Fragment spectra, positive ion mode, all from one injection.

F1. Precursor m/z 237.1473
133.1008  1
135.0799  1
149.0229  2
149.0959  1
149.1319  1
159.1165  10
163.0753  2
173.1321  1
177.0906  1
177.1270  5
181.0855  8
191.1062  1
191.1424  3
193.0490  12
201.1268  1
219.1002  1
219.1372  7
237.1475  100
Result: Likely formula C14H20O3 ([M+H]+, ion C14H21O3+). Confidence 0.97. tR 560 s.
Peak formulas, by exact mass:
- 133.1008: C10H13+
- 135.0799: C9H11O+
- 149.0959: C10H13O+ loss of C4H8O2
- 149.1319: C11H17+ loss of C3H4O3
- 159.1165: C12H15+ loss of C2H6O3
- 163.0753: C10H11O2+ loss of C4H10O
- 173.1321: C13H17+ loss of CH2O2 + H2O
- 177.0906: C11H13O2+ loss of C3H8O
- 177.1270: C12H17O+ loss of C2H4O2
- 181.0855: C10H13O3+ loss of C4H8
- 191.1062: C12H15O2+ loss of C2H6O
- 191.1424: C13H19O+ loss of CH2O2
- 201.1268: C14H17O+ loss of 2 H2O
- 219.1372: C14H19O2+ loss of H2O
- 237.1475: C14H21O3+ (precursor)

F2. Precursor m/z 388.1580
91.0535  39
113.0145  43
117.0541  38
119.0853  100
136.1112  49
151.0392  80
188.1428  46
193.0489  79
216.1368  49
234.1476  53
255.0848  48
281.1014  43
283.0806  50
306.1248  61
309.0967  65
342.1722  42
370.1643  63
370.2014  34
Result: Composition C17H26NO9+; not identified further. Class: Benzene and substituted derivatives. A better scan would help confirm this. Confidence 0.96. tR 560 s.
Peak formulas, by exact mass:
- 91.0535: C7H7+
- 117.0541: C5H9O3+
- 119.0853: C9H11+
- 151.0392: C8H7O3+
- 188.1428: C13H18N+
- 193.0489: C10H9O4+
- 216.1368: C14H18NO+
- 234.1476: C14H20NO2+
- 255.0848: C12H15O6+
- 281.1014: C14H17O6+
- 283.0806: C13H15O7+
- 309.0967: C15H17O7+ loss of C2H9NO2

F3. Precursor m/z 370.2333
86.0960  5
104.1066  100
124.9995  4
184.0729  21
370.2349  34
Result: Tentatively the lipid LPC O-8:0 (C16H36NO6P, [M+H]+). Confidence 0.74. tR 562 s.
Peak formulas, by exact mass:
- 86.0960: C5H12N+
- 104.1066: C5H14NO+
- 184.0729: C5H15NO4P+
- 370.2349: C16H37NO6P+ (precursor)

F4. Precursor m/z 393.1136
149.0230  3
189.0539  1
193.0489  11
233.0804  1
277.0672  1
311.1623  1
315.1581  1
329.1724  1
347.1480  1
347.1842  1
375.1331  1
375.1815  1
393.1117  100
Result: Ranked ion formulas (unconfirmed): C23H21O4S+, score 0.55; C17H22NaO9+, score 0.32. Top candidate: [M+H]+ of C23H20O4S. If C23H21O4S+: assigned ions: 277.0672 C18H13OS+, 233.0804 C13H13O4+, 193.0489 C10H9O4+, 189.0539 C11H9O3+, 149.0230 C8H5O3+. tR 563 s.

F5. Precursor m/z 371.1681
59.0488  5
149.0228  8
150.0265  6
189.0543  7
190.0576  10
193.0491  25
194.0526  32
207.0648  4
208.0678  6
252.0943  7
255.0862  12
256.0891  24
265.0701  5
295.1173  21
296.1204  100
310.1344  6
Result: Composition C18H27O8+; not identified further. A better scan would help confirm this. Much of the strong signal is not assigned to this ion. tR 569 s.

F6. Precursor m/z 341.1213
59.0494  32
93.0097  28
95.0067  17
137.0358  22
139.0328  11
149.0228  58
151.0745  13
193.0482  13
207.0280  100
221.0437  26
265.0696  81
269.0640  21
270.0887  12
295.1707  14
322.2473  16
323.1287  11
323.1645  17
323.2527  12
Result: Likely formula C16H20O8 ([M+H]+, ion C16H21O8+). Confidence 0.79. tR 572 s.
Peak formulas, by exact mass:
- 59.0494: C3H7O+
- 149.0228: C8H5O3+
- 151.0745: C9H11O2+
- 193.0482: C10H9O4+
- 207.0280: C10H7O5+
- 221.0437: C11H9O5+
- 265.0696: C13H13O6+ loss of C3H8O2
- 269.0640: C12H13O7+ loss of C4H8O
- 270.0887: C16H14O4+•

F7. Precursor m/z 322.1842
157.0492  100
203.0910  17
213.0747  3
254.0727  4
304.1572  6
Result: Likely formula C14H24O7 ([M+NH4]+, ion C14H28NO7+). A better scan would help confirm this. Confidence 0.89. tR 579 s.
Peak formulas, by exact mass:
- 157.0492: C7H9O4+
- 203.0910: C9H15O5+

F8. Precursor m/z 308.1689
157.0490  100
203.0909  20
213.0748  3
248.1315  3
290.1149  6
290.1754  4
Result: Ion formula probably C13H26NO7+. Confidence 0.80. tR 583 s.
Peak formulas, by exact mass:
- 157.0490: C7H9O4+
- 203.0909: C9H15O5+

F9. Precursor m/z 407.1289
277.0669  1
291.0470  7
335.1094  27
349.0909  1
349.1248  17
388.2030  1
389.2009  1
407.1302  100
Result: Likely formula C18H24O9 ([M+Na]+, ion C18H24NaO9+). Confidence 0.76. tR 584 s.
Peak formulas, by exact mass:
- 291.0470: C12H12NaO7+
- 335.1094: C15H20NaO7+ loss of C3H4O2
- 349.1248: C16H22NaO7+ loss of C2H2O2
- 407.1302: C18H24NaO9+ (precursor)

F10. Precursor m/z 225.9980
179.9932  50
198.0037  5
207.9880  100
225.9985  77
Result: [M+H]+ of C9H7NO2S2, probably 2-(1,3-benzothiazol-2-ylsulfanyl)acetic acid, O=C(O)CSc1nc2ccccc2s1. Class: Benzothiazoles. Confidence 0.79. tR 588 s.
Peak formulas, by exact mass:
- 179.9932: C8H6NS2+ loss of CH2O2
- 198.0037: C8H8NOS2+ loss of CO
- 207.9880: C9H6NOS2+ loss of H2O
- 225.9985: C9H8NO2S2+ (precursor)
Candidates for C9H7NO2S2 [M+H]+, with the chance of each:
- 2-(1,3-benzothiazol-2-ylsulfanyl)acetic acid, O=C(O)CSc1nc2ccccc2s1 0.79
- other 0.21

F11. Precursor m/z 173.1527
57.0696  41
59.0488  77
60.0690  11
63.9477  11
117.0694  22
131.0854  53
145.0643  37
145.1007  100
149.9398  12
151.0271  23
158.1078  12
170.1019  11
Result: Composition C10H21O2+; not identified further. tR 593 s.

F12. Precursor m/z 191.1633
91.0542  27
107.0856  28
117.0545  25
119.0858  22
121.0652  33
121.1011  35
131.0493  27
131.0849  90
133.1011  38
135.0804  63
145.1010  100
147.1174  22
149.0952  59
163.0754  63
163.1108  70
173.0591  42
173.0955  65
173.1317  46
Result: Ion formula probably C10H23O3+. A better scan would help confirm this. tR 604 s.

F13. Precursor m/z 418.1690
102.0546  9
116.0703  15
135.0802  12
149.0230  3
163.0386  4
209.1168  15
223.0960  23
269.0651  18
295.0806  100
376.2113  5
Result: Low-mass fragments fit 135.0802 C9H11O+, 116.0703 C5H10NO2+, 102.0546 C4H8NO2+. tR 605 s.

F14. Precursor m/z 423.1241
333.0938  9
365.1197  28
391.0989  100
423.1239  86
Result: Likely formula C18H24O10 ([M+Na]+, ion C18H24NaO10+). Class: Benzene and substituted derivatives. Confidence 0.84. tR 608 s.
Peak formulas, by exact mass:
- 333.0938: C15H18NaO7+ loss of C3H6O3
- 365.1197: C16H22NaO8+ loss of C2H2O2
- 391.0989: C17H20NaO9+ loss of CH4O
- 423.1239: C18H24NaO10+ (precursor)
Candidates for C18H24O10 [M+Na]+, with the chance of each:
- COC(=O)C1=C(O)C(C(=O)OC)C2(O)C(C(=O)OC)C(C)CC1C2C(=O)OC 0.25
- other 0.75

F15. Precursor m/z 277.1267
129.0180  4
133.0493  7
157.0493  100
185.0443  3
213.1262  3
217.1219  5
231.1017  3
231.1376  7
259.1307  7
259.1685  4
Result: Likely Triethyl citrate, CCOC(=O)CC(O)(CC(=O)OCC)C(=O)OCC or a close isomer (C12H20O7, [M+H]+). Confidence 0.78. tR 610 s.
Peak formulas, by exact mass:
- 133.0493: C5H9O4+
- 157.0493: C7H9O4+
Candidates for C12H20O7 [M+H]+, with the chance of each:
- Triethyl citrate, CCOC(=O)CC(O)(CC(=O)OCC)C(=O)OCC 0.45
- diethyl 3-hydroxy-3-(2-methoxyacetyl)pentanedioate, CCOC(=O)CC(O)(CC(=O)OCC)C(=O)COC 0.03
- other 0.52

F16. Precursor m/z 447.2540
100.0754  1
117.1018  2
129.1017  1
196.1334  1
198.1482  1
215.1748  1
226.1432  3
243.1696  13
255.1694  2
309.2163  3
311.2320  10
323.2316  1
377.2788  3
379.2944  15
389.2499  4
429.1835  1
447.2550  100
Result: Low-mass fragments fit 129.1017 C6H13N2O+, 117.1018 C5H13N2O+. tR 614 s.

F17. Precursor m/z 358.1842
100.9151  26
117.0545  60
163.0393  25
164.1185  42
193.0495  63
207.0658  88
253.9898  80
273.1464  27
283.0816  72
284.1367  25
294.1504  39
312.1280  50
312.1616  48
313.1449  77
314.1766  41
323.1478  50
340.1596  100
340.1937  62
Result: Ion formula probably C17H28NO7+. A better scan would help confirm this. tR 616 s.

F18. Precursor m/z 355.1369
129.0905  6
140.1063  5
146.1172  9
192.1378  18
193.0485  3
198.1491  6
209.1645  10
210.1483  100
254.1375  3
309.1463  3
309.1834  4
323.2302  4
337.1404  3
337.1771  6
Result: Composition C17H23O8+; not identified further. A better scan would help confirm this. Much of the strong signal is not assigned to this ion. tR 620 s.

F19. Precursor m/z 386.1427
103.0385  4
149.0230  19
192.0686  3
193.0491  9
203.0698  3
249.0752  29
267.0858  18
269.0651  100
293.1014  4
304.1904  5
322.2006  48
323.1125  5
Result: Likely formula C17H20O9 ([M+NH4]+, ion C17H24NO9+). Confidence 0.77. tR 627 s.
Peak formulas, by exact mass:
- 149.0230: C8H5O3+
- 193.0491: C10H9O4+
- 249.0752: C13H13O5+
- 267.0858: C13H15O6+
- 269.0651: C12H13O7+
- 323.1125: C16H19O7+ loss of CH5NO2

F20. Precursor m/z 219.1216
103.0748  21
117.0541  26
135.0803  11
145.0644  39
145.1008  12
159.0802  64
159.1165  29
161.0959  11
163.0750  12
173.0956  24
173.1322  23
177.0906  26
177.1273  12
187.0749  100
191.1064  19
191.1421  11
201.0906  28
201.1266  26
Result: Composition C10H19O5+; not identified further. A better scan would help confirm this. tR 632 s.

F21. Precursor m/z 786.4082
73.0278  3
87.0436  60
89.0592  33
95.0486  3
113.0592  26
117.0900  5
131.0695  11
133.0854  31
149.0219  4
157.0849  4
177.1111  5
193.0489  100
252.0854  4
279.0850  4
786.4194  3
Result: Ion formula probably C35H64NO18+. Confidence 0.53. tR 633 s.
Peak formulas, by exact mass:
- 87.0436: C4H7O2+
- 89.0592: C4H9O2+
- 113.0592: C6H9O2+
- 117.0900: C6H13O2+
- 131.0695: C6H11O3+
- 133.0854: C6H13O3+
- 177.1111: C8H17O4+
- 193.0489: C10H9O4+
- 252.0854: C12H14NO5+
- 279.0850: C14H15O6+

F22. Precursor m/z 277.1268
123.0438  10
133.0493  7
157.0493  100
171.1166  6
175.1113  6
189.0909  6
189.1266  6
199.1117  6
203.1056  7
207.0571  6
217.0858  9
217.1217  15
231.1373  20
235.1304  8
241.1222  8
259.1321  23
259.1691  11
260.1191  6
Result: Likely Triethyl citrate, CCOC(=O)CC(O)(CC(=O)OCC)C(=O)OCC or a close isomer (C12H20O7, [M+H]+). Confidence 0.77. tR 635 s.
Peak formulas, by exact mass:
- 123.0438: C7H7O2+
- 133.0493: C5H9O4+
- 157.0493: C7H9O4+
Candidates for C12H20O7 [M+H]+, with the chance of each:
- Triethyl citrate, CCOC(=O)CC(O)(CC(=O)OCC)C(=O)OCC 0.44
- diethyl 3-hydroxy-3-(2-methoxyacetyl)pentanedioate, CCOC(=O)CC(O)(CC(=O)OCC)C(=O)COC 0.03
- other 0.53

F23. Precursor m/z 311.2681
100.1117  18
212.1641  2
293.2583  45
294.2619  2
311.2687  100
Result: [M+H]+ of C18H34N2O2; best candidate, uncertain: 1,8-diazacycloicosane-9,20-dione, O=C1CCCCCCCCCCC(=O)NCCCCCCN1. Confidence 0.52. tR 638 s.
Peak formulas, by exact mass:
- 100.1117: C6H14N+
- 212.1641: C12H22NO2+ loss of C6H13N
- 293.2583: C18H33N2O+ loss of H2O
- 311.2687: C18H35N2O2+ (precursor)
Candidates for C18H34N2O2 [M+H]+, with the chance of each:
- 1,8-diazacycloicosane-9,20-dione, O=C1CCCCCCCCCCC(=O)NCCCCCCN1 0.52
- other 0.48

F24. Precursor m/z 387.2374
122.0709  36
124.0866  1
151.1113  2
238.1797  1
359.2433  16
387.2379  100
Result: Ion formula probably C21H31N4O3+. Confidence 0.50. tR 639 s.
Peak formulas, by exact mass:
- 122.0709: C6H8N3+
- 151.1113: C10H15O+
- 359.2433: C20H31N4O2+ loss of CO
- 387.2379: C21H31N4O3+ (precursor)

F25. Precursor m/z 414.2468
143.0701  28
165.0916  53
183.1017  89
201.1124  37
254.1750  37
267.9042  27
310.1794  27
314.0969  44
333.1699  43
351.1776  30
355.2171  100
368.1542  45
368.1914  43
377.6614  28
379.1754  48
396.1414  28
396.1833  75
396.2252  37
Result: Composition C21H36NO7+; not identified further. A better scan would help confirm this. tR 639 s.

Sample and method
Source given for the study: environmental samples
MS platform: LTQ Orbitrap Elite
Preparation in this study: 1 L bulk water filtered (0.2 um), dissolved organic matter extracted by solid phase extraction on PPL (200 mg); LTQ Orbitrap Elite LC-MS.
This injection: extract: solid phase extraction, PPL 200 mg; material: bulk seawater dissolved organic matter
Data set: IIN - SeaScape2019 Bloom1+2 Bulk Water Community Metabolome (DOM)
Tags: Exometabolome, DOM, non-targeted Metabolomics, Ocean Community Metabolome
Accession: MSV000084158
